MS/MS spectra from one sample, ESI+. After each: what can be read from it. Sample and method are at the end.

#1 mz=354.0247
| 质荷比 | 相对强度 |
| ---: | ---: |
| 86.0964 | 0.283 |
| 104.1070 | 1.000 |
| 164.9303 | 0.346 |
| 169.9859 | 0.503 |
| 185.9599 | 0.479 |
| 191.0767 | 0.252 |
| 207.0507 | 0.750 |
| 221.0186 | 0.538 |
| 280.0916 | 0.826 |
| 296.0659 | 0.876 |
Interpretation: Fragments with one fitting formula: 104.1070 C5H14NO+, 86.0964 C5H12N+. Possible markers: 104.1070 (choline), 86.0964 (leucine or isoleucine immonium). Eluted at 0.3 min.

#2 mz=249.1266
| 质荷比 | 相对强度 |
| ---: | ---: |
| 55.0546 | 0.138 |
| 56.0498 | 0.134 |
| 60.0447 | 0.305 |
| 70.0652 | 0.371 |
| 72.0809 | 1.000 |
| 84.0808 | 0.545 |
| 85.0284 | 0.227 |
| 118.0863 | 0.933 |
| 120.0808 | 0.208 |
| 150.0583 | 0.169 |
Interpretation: Likely CSCCC(NC(=O)C(N)C(C)C)C(=O)O or a close isomer (C10H20N2O3S, [M+H]+). Confidence 0.75. Eluted at 0.6 min.
Candidates for C10H20N2O3S [M+H]+, with the chance of each: CSCCC(NC(=O)C(N)C(C)C)C(=O)O 0.75; not listed 0.25

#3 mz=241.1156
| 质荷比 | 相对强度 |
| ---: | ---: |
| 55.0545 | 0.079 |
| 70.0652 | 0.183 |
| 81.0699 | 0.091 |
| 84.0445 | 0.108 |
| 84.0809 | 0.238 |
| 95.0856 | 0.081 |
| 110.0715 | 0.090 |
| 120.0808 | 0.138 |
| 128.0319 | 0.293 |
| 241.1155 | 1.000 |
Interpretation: Likely formula C9H18N2O4 ([M+Na]+, ion C9H18N2NaO4+). Likely class: Carboxylic acids and derivatives. Confidence 0.89. Eluted at 0.7 min.

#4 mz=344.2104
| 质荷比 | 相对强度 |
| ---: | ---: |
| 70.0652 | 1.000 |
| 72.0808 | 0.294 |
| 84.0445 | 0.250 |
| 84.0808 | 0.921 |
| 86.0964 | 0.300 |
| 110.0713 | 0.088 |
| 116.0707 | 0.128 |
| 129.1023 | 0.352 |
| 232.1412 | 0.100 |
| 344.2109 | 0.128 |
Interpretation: Fragments with one fitting formula: 129.1023 C6H13N2O+, 116.0707 C5H10NO2+, 110.0713 C5H8N3+, 86.0964 C5H12N+, 84.0808 C5H10N+, 84.0445 C4H6NO+, 72.0808 C4H10N+, 70.0652 C4H8N+. Possible markers: 86.0964 (leucine or isoleucine immonium), 84.0808 (lysine or pipecolate immonium), 84.0445 (glutamate or glutamine fragment). Eluted at 0.8 min.

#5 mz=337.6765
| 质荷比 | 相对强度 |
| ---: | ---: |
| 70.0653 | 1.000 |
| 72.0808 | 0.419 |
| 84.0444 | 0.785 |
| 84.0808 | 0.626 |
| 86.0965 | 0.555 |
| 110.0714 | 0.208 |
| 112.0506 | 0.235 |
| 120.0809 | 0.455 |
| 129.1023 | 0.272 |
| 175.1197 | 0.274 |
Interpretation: Fragments with one fitting formula: 129.1023 C6H13N2O+, 120.0809 C8H10N+, 112.0506 C4H6N3O+, 86.0965 C5H12N+, 84.0808 C5H10N+, 84.0444 C4H6NO+, 72.0808 C4H10N+, 70.0653 C4H8N+. Possible markers: 120.0809 (phenylalanine immonium), 86.0965 (leucine or isoleucine immonium), 84.0808 (lysine or pipecolate immonium). Eluted at 0.9 min.

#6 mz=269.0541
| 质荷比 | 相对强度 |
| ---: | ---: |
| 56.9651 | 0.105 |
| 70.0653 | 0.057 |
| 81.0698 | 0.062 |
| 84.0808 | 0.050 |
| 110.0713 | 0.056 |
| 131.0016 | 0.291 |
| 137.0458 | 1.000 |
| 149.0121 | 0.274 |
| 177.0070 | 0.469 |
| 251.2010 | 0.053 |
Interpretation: Fragments with one fitting formula: 137.0458 C5H5N4O+, 110.0713 C5H8N3+, 84.0808 C5H10N+, 70.0653 C4H8N+. Eluted at 1.2 min.

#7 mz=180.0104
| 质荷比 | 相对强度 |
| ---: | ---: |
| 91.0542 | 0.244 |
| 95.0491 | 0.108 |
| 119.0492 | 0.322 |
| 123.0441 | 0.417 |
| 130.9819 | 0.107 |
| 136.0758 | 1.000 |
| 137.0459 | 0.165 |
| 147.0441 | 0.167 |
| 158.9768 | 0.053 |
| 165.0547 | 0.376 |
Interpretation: No confident match or formula. Eluted at 1.3 min.

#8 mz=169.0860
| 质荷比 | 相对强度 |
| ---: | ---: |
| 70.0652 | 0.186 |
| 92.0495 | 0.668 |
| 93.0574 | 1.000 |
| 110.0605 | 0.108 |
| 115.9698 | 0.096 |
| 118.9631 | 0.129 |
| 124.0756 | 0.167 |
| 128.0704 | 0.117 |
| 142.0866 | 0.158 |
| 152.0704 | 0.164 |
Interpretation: Fragments with one fitting formula: 128.0704 C6H10NO2+, 124.0756 C7H10NO+, 110.0605 C6H8NO+, 92.0495 C6H6N+. Eluted at 1.9 min.

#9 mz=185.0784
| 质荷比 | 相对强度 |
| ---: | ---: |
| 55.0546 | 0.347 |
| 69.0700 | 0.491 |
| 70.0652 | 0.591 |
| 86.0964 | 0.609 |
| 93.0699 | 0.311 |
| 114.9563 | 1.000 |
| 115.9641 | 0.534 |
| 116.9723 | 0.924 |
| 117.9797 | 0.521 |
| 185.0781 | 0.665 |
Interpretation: Fragments with one fitting formula: 69.0700 C5H9+, 55.0546 C4H7+. Eluted at 2.0 min.

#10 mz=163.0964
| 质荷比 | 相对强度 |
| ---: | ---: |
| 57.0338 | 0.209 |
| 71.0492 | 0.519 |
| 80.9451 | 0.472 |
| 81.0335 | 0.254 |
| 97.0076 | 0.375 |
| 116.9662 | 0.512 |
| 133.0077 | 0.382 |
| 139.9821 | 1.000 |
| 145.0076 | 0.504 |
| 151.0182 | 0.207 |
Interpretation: The ion is C7H15O4+. Some main peaks are unassigned, so the spectrum may be mixed. Eluted at 2.1 min.

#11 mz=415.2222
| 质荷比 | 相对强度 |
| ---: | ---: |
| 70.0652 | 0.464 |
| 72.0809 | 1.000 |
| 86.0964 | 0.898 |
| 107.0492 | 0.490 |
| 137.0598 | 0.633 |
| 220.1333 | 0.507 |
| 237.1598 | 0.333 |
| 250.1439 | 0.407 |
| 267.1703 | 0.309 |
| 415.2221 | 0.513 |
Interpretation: Likely formula C23H30N2O5 ([M+H]+, ion C23H31N2O5+). Confidence 0.90. Eluted at 2.5 min.
Candidates for C23H30N2O5 [M+H]+, with the chance of each: COc1cc(CCC(=O)NCCCCNC(=O)CCc2ccc(O)cc2)ccc1O (in silico) 0.21; not listed 0.79

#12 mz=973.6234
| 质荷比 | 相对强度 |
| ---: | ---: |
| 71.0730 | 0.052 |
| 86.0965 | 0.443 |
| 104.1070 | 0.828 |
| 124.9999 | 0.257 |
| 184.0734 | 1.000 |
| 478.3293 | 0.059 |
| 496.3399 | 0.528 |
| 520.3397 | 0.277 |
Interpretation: Fragments with one fitting formula: 104.1070 C5H14NO+, 86.0965 C5H12N+. Possible markers: 104.1070 (choline). Eluted at 2.9 min.

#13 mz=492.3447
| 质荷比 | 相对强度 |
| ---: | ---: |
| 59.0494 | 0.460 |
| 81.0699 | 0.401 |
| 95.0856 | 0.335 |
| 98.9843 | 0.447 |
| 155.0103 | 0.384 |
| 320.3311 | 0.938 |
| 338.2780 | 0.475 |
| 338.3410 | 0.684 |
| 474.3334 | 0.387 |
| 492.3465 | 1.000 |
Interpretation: Likely the lipid LPE O-20:2 (C25H50NO6P, [M+H]+). Confidence 0.86. Eluted at 3.1 min.

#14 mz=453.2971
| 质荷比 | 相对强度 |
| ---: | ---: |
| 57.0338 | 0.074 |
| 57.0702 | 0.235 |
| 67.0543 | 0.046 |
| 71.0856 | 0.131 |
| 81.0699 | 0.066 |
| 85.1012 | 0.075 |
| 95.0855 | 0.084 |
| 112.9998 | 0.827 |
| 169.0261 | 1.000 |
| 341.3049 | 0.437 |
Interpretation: Tentatively CCCCCCCCCCCCCCCCCC(=O)OCC(O)COP(=O)(O)OC or a related isomer (C22H45O7P, [M+H]+). Likely class: Glycerophospholipids. Confidence 0.65. Eluted at 3.6 min.
Candidates for C22H45O7P [M+H]+, with the chance of each: CCCCCCCCCCCCCCCCCC(=O)OCC(O)COP(=O)(O)OC 0.65; CCCCCCCCCCCCCCCCCC(=O)OC(CO)COP(=O)(O)OC (in silico) 0.03; not listed 0.32

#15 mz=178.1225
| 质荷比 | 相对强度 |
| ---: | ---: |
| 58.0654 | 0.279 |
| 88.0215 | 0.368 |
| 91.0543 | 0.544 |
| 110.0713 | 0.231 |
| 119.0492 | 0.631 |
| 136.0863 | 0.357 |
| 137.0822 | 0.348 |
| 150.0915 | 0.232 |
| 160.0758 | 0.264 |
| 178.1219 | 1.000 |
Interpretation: The ion is C11H16NO+. Eluted at 3.8 min.

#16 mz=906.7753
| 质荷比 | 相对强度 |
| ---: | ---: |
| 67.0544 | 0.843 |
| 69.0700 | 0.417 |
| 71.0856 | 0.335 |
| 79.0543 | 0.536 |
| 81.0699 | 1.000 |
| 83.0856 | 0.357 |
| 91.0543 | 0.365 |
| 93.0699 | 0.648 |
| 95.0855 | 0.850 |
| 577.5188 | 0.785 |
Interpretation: Fragments with one fitting formula: 95.0855 C7H11+, 93.0699 C7H9+, 91.0543 C7H7+, 83.0856 C6H11+, 81.0699 C6H9+, 79.0543 C6H7+, 69.0700 C5H9+, 67.0544 C5H7+. Possible markers: 91.0543 (benzyl or tropylium). Eluted at 3.8 min.

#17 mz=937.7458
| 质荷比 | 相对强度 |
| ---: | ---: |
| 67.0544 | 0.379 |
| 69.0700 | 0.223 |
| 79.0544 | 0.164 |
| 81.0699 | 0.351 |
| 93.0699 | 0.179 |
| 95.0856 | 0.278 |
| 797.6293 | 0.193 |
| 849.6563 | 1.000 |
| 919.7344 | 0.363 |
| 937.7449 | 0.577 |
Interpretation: Best ion formula, uncertain: C57H102NaO8+. Confidence 0.69. Eluted at 3.9 min.

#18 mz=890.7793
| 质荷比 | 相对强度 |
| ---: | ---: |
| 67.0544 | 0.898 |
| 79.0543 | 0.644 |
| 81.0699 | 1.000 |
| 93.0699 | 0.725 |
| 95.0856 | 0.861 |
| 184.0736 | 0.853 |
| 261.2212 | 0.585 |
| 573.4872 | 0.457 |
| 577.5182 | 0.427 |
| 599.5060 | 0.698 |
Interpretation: Fragments with one fitting formula: 95.0856 C7H11+, 93.0699 C7H9+, 81.0699 C6H9+, 79.0543 C6H7+, 67.0544 C5H7+. Eluted at 4.3 min.

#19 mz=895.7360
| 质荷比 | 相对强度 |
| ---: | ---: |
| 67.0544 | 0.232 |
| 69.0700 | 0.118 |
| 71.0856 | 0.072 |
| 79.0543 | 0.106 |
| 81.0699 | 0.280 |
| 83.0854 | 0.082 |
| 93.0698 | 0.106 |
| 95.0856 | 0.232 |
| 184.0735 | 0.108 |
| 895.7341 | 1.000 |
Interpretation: Fragments with one fitting formula: 95.0856 C7H11+, 93.0698 C7H9+, 83.0854 C6H11+, 81.0699 C6H9+, 79.0543 C6H7+, 71.0856 C5H11+, 69.0700 C5H9+, 67.0544 C5H7+. Eluted at 4.4 min.

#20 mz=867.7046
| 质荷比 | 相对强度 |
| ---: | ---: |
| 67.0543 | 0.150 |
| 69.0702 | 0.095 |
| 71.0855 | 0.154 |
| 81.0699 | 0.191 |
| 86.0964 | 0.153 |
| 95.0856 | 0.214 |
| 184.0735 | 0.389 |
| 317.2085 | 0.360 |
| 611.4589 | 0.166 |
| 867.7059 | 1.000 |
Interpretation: Fragments with one fitting formula: 95.0856 C7H11+, 86.0964 C5H12N+, 81.0699 C6H9+, 71.0855 C5H11+, 69.0702 C5H9+, 67.0543 C5H7+. Eluted at 4.4 min.

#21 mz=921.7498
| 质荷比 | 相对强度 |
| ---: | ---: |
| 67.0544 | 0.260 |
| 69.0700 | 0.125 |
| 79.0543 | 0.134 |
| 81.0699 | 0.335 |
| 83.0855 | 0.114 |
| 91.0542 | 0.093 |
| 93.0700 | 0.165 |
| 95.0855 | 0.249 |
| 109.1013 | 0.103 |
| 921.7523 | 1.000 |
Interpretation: Best ion formula, uncertain: C57H102NaO7+. Eluted at 4.5 min.

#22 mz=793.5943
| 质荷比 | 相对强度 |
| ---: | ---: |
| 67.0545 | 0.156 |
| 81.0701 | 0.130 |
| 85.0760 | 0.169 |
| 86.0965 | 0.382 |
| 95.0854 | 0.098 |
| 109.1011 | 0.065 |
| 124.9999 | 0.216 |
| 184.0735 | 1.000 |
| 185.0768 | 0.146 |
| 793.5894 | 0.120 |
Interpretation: Tentatively the lipid PC O-38:6 (C46H82NO7P, [M+H]+). What was isolated is the M+1 isotope of that ion. Confidence 0.69. Eluted at 4.6 min.

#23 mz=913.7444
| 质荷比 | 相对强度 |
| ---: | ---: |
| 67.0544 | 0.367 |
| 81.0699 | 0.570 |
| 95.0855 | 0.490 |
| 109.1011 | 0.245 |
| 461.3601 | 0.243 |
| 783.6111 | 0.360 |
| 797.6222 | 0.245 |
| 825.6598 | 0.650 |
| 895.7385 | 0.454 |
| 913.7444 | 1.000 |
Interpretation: Best ion formula, uncertain: C57H101O8+. This ion alone may not settle the call. Confidence 0.52. Eluted at 4.6 min.

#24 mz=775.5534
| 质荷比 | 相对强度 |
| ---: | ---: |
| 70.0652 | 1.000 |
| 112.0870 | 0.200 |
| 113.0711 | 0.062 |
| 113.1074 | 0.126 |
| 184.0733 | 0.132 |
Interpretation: Fragments with one fitting formula: 113.1074 C6H13N2+, 113.0711 C5H9N2O+, 112.0870 C5H10N3+, 70.0652 C4H8N+. Possible markers: 70.0652 (proline immonium). Eluted at 4.6 min.

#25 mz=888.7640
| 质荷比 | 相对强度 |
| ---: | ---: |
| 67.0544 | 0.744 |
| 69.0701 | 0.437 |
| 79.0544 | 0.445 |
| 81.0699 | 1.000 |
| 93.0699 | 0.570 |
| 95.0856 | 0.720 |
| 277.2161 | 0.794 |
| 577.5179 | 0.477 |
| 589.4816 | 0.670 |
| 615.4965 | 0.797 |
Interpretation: Best ion formula, uncertain: C55H102NO7+. Eluted at 4.7 min.

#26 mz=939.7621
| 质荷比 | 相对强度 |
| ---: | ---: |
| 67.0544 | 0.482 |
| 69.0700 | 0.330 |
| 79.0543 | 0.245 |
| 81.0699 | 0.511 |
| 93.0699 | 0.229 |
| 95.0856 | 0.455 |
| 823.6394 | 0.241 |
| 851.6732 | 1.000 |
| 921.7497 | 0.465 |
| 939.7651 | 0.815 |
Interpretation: Neutral losses: H2O to 921.7497. Fragments with one fitting formula: 95.0856 C7H11+, 93.0699 C7H9+, 81.0699 C6H9+, 79.0543 C6H7+, 69.0700 C5H9+, 67.0544 C5H7+. Eluted at 4.8 min.

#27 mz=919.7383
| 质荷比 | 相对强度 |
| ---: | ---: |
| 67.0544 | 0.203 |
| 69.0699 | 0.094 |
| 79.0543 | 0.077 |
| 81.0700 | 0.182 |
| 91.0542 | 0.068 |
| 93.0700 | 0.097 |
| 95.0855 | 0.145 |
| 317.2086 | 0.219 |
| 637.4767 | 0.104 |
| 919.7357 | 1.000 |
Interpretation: Best ion formula, uncertain: C57H100NaO7+. Eluted at 5.0 min.

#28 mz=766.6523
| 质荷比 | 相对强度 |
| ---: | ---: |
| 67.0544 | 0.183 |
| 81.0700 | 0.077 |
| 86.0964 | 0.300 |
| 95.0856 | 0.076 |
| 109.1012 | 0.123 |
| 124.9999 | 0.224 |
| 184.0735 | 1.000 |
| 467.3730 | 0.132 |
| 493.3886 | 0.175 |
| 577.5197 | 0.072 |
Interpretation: Fragments with one fitting formula: 109.1012 C8H13+, 95.0856 C7H11+, 86.0964 C5H12N+, 81.0700 C6H9+, 67.0544 C5H7+. Eluted at 5.0 min.

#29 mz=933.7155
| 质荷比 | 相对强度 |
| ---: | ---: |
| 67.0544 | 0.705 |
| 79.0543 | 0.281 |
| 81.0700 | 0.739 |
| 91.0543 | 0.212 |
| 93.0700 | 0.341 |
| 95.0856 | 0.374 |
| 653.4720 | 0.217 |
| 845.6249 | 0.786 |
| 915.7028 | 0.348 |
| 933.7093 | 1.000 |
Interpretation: Fragments with one fitting formula: 95.0856 C7H11+, 93.0700 C7H9+, 91.0543 C7H7+, 81.0700 C6H9+, 79.0543 C6H7+, 67.0544 C5H7+. Possible markers: 91.0543 (benzyl or tropylium). Eluted at 5.1 min.

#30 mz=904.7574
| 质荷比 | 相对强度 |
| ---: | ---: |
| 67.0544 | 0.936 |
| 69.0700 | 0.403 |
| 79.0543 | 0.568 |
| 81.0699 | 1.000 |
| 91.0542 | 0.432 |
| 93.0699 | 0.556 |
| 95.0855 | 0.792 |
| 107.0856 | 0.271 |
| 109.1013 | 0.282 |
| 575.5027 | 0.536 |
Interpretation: Best ion formula, uncertain: C55H102NO8+. Eluted at 5.3 min.

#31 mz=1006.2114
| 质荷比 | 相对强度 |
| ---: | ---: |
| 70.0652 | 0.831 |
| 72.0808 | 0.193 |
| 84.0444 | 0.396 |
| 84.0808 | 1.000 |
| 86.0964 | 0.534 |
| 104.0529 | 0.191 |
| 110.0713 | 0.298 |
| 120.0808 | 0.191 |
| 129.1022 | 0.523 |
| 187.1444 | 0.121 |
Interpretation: Fragments with one fitting formula: 129.1022 C6H13N2O+, 120.0808 C8H10N+, 110.0713 C5H8N3+, 86.0964 C5H12N+, 84.0808 C5H10N+, 84.0444 C4H6NO+, 72.0808 C4H10N+, 70.0652 C4H8N+. Possible markers: 120.0808 (phenylalanine immonium), 110.0713 (histidine immonium), 86.0964 (leucine or isoleucine immonium). Eluted at 6.1 min.

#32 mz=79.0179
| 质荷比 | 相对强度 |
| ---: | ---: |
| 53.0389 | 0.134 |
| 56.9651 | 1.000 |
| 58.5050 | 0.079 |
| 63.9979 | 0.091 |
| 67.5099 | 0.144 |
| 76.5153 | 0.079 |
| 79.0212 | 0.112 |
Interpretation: Best ion formula, uncertain: C5H3O+. May be an in-source fragment. Some main peaks are unassigned, so the spectrum may be mixed. Eluted at 6.7 min.

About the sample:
Source: Mus musculus
Acquired on: Q Exactive
Preparation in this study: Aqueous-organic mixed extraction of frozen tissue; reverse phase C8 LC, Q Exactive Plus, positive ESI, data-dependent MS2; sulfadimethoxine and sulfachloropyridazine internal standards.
Run details: treatment: uninfected control; health: healthy; material: large intestine tissue; setting: 7.5 cm from anus; time: 89 days post infection; method: reverse phase C8, positive ESI, Q Exactive Plus, ddMS2
Title: Mice GIMap Large-Intestine Positive
